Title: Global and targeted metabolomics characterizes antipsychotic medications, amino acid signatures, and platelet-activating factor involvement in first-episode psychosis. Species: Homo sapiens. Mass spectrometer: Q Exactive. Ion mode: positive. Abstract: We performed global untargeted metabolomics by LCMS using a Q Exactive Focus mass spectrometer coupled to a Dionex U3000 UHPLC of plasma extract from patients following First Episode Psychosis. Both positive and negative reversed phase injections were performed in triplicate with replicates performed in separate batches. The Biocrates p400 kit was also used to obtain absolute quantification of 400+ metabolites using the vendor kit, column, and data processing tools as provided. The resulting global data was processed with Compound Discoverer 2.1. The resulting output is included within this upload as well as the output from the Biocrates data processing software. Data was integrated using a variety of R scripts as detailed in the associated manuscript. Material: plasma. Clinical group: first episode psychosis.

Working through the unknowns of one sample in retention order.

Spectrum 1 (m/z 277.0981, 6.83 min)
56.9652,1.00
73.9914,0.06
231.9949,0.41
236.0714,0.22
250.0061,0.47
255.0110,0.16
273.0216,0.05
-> Likely calcium adduct ion: CaC14H18N2Na+.

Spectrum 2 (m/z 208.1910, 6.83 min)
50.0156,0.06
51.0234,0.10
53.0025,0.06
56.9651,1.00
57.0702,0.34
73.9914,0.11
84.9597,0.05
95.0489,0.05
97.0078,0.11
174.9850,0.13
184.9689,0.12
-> No confident formula. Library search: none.

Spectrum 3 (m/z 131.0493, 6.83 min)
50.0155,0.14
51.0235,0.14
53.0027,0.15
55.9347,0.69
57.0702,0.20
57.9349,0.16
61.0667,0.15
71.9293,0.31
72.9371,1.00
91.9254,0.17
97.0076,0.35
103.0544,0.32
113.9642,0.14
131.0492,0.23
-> Tentative composition C9H7O+. A better scan would help confirm this.

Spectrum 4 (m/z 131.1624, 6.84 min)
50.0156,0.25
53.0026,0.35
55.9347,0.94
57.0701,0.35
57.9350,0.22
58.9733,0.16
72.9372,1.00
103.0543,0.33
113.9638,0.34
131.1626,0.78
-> Tentative composition C8H20N+. What was isolated is the M+1 isotope of that ion.

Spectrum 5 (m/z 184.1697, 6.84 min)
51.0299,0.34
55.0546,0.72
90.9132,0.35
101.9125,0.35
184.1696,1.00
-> Ion formula C11H22NO+; adduct and structure open.

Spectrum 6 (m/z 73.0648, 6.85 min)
53.0389,0.10
55.0546,1.00 [C4H7+ loss of H2O]
62.2962,0.11
68.3942,0.12
-> C4H9O+; most likely C4H8O as [M+H]+. No structure assigned.
Candidates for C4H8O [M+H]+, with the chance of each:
- Butanone, CCC(C)=O (0.29)
- 2-methylpropanal, CC(C)C=O (0.11)
- other (0.60)

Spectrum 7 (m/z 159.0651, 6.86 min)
50.0156,0.60 [C4H2+•]
51.0233,0.58 [C4H3+]
53.0390,0.78 [C4H5+]
55.9347,0.48
72.9372,0.16
77.0387,0.10 [C6H5+ loss of CH6O4]
95.0492,1.00 [C6H7O+ loss of CH2O2 + H2O]
96.0526,0.12
97.0077,0.40
105.0447,0.17
106.9922,0.10
125.0025,0.25
128.9510,0.05
141.0003,0.19
-> C7H11O4+; most likely C7H10O4 as [M+H]+. No structure assigned.

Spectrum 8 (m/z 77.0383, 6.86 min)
50.0155,0.50 [C4H2+•]
51.0233,1.00 [C4H3+ loss of C2H2]
53.0026,0.12
53.0390,0.11
55.9347,0.13
72.9372,0.09
77.0385,0.13 [C6H5+ (precursor)]
-> Tentative composition C6H5+.
Candidates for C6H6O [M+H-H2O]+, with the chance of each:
- Phenol, Oc1ccccc1 (0.40)
- other (0.60)
